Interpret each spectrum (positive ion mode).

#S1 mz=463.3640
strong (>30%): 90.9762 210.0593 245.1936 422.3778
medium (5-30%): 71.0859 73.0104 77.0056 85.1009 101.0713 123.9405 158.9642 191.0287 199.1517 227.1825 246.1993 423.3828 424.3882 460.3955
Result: Small ions: 101.0713 C4H9N2O+, 85.1009 C6H13+, 71.0859 C5H11+. Elutes at 38.9 min.

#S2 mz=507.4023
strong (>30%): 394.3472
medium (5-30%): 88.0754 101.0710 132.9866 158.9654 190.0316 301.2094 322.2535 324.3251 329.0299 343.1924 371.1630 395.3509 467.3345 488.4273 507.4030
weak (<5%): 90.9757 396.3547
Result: Small ions: 101.0710 C4H9N2O+, 88.0754 C4H10NO+. Elutes at 38.6 min.

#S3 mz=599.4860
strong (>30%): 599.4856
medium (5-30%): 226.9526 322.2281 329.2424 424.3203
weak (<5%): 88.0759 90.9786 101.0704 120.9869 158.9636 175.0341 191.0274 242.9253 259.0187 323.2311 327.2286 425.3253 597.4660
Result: Best ion formula, uncertain: C33H68NaO7+. Another ion of the same compound would help confirm this. Elutes at 38.6 min.

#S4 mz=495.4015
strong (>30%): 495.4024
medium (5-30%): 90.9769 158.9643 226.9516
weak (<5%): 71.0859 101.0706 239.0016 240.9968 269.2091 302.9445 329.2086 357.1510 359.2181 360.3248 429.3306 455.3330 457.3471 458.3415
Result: Small ions: 101.0706 C4H9N2O+, 71.0859 C5H11+. Elutes at 39.3 min.

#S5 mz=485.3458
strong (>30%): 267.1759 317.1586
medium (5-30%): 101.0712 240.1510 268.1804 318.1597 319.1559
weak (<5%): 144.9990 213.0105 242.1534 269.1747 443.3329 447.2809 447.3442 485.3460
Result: C26H54NaO2S2+; most likely C26H54O2S2 as [M+Na]+. No structure assigned. Elutes at 38.8 min.
Peak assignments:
  267.1759 C14H28NaOS+
  317.1586 C14H30NaO2S2+
  485.3460 precursor
Ranked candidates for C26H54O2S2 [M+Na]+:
  CCCCCCCCCCCCS(=O)CCS(=O)CCCCCCCCCCCC (in silico) 16%
  none of these 84%

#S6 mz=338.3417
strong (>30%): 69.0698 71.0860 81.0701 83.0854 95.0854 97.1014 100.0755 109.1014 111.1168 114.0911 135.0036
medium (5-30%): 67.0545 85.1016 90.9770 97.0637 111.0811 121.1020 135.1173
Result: Tentatively the lipid FA 22:1 amide (C22H43NO, [M+H]+). Elutes at 39.2 min.
Peak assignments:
  67.0545 C5H7+
  69.0698 C5H9+
  71.0860 C5H11+
  81.0701 C6H9+
  83.0854 C6H11+
  85.1016 C6H13+
  95.0854 C7H11+
  97.1014 C7H13+
  100.0755 C5H10NO+
  109.1014 C8H13+
  111.0811 C7H11O+
  111.1168 C8H15+
  114.0911 C6H12NO+
  121.1020 C9H13+
  135.1173 C10H15+

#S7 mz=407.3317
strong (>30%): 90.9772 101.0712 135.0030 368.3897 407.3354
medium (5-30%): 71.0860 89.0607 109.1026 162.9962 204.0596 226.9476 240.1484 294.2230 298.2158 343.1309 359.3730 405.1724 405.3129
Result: Small ions: 101.0712 C4H9N2O+, 71.0860 C5H11+. Elutes at 38.6 min.

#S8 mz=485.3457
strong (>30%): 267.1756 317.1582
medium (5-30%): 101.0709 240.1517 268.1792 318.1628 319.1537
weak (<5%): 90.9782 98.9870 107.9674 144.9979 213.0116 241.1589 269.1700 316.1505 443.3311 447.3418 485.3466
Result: Best ion formula, uncertain: C26H54NaO2S2+. Elutes at 38.9 min.
Peak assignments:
  98.9870 C2H4NaOS+
  267.1756 C14H28NaOS+
  317.1582 C14H30NaO2S2+
  485.3466 precursor
Ranked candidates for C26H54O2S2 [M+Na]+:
  CCCCCCCCCCCCS(=O)CCS(=O)CCCCCCCCCCCC (in silico) 17%
  none of these 83%

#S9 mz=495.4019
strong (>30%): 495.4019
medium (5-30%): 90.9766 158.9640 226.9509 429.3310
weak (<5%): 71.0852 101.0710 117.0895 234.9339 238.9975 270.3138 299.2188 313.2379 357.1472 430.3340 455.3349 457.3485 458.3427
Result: Small ions: 101.0710 C4H9N2O+, 71.0852 C5H11+. Elutes at 39.1 min.

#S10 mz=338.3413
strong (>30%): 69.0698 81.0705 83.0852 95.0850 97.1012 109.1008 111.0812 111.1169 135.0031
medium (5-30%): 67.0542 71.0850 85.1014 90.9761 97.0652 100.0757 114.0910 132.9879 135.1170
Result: Tentatively the lipid FA 22:1 amide (C22H43NO, [M+H]+). Elutes at 39.2 min.
Peak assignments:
  67.0542 C5H7+
  69.0698 C5H9+
  71.0850 C5H11+
  81.0705 C6H9+
  83.0852 C6H11+
  85.1014 C6H13+
  95.0850 C7H11+
  97.0652 C6H9O+
  97.1012 C7H13+
  100.0757 C5H10NO+
  109.1008 C8H13+
  111.0812 C7H11O+
  111.1169 C8H15+
  114.0910 C6H12NO+
  135.1170 C10H15+

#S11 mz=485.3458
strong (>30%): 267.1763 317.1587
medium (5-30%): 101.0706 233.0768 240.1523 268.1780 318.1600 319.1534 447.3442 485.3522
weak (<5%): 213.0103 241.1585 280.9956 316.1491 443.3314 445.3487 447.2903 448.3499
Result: C26H54NaO2S2+; most likely C26H54O2S2 as [M+Na]+. No structure assigned. Elutes at 38.8 min.
Peak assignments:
  267.1763 C14H28NaOS+
  317.1587 C14H30NaO2S2+
Ranked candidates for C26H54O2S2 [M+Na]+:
  CCCCCCCCCCCCS(=O)CCS(=O)CCCCCCCCCCCC (in silico) 16%
  none of these 84%

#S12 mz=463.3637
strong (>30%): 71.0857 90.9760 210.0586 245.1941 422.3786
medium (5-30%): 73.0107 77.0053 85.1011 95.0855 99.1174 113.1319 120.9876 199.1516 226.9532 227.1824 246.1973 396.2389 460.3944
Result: Best ion formula, uncertain: C26H55O2S2+. Another ion of the same compound would help confirm this. Elutes at 39.0 min.
Peak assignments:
  71.0857 C5H11+
  73.0107 C3H5S+
  77.0053 C2H5OS+
  85.1011 C6H13+
  95.0855 C7H11+
  99.1174 C7H15+
  113.1319 C8H17+
  199.1516 C12H23S+
  227.1824 C14H27S+
  245.1941 C14H29OS+

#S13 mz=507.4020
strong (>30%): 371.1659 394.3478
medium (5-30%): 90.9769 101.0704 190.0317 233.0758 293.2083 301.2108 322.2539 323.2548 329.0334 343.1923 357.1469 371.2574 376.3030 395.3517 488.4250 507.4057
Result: No confident match or formula. Elutes at 38.5 min.

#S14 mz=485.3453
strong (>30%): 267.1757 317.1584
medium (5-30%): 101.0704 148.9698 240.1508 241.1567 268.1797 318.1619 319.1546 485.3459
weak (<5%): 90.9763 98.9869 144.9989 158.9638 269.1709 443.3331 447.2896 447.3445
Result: C26H54NaO2S2+; most likely C26H54O2S2 as [M+Na]+. No structure assigned. Elutes at 38.8 min.
Peak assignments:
  148.9698 C2H6NaO2S2+
  267.1757 C14H28NaOS+
  317.1584 C14H30NaO2S2+
  485.3459 precursor
Ranked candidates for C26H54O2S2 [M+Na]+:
  CCCCCCCCCCCCS(=O)CCS(=O)CCCCCCCCCCCC (in silico) 16%
  none of these 84%

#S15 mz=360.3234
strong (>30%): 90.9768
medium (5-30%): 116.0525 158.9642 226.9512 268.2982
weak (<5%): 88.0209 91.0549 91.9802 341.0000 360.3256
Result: Best ion formula, uncertain: C22H43NNaO+. Another ion of the same compound would help confirm this. Some main peaks are unassigned, so the spectrum may be mixed. Elutes at 39.2 min.

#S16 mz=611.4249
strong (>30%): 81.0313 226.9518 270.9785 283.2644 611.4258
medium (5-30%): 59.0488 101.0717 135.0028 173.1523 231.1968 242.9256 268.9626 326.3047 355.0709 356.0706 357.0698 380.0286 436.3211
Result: Small ions: 101.0717 C4H9N2O+, 59.0488 C3H7O+. Elutes at 38.9 min.

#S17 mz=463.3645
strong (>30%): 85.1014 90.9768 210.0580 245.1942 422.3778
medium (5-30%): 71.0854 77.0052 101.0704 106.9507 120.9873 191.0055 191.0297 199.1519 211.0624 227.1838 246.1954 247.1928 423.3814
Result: Small ions: 101.0704 C4H9N2O+, 85.1014 C6H13+, 71.0854 C5H11+. Elutes at 38.9 min.

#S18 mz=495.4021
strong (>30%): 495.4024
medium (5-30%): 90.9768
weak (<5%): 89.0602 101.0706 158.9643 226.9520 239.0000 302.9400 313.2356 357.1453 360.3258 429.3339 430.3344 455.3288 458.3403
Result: Small ions: 101.0706 C4H9N2O+, 89.0602 C4H9O2+. Elutes at 39.2 min.

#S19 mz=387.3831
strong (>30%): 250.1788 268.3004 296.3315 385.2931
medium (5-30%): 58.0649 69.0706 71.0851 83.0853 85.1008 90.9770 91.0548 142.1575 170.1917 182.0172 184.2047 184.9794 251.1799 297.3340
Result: Composition C24H51O3+; not identified further. This scan alone may not settle the call. Some main peaks are unassigned, so the spectrum may be mixed. Elutes at 39.2 min.

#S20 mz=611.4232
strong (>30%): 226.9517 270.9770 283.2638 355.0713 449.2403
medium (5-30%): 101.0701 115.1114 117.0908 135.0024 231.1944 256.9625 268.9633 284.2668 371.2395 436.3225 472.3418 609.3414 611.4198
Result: Small ions: 117.0908 C6H13O2+. Elutes at 38.9 min.

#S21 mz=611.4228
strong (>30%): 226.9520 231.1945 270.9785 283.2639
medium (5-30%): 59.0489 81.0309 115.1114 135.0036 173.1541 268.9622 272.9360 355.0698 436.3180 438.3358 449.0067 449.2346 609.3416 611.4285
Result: Small ions: 173.1541 C10H21O2+, 59.0489 C3H7O+. Elutes at 39.0 min.

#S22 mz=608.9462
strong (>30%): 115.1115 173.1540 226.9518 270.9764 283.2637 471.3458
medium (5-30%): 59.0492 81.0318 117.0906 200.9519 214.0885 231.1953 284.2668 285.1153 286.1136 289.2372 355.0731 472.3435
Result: Small ions: 173.1540 C10H21O2+, 115.1115 C7H15O+, 59.0492 C3H7O+. Elutes at 38.9 min.

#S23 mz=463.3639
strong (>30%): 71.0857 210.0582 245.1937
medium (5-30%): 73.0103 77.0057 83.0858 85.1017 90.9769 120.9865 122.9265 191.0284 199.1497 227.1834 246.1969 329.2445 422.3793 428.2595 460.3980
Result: Small ions: 85.1017 C6H13+, 83.0858 C6H11+, 71.0857 C5H11+. Elutes at 39.0 min.

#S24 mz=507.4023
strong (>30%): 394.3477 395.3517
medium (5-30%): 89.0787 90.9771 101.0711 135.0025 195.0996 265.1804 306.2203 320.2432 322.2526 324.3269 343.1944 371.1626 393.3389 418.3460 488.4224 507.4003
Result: Small ions: 101.0711 C4H9N2O+. Elutes at 38.5 min.

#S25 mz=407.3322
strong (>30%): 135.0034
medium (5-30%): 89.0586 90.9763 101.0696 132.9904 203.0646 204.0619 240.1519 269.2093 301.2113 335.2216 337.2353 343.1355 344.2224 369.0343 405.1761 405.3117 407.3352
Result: No annotation. Elutes at 38.7 min.

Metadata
Organism: Pseudomonas aeruginosa
MS platform: maXis
Preparation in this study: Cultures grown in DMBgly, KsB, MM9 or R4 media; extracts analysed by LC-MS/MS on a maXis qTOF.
Run details: strain: TUEPA; medium: DMBgly
Title: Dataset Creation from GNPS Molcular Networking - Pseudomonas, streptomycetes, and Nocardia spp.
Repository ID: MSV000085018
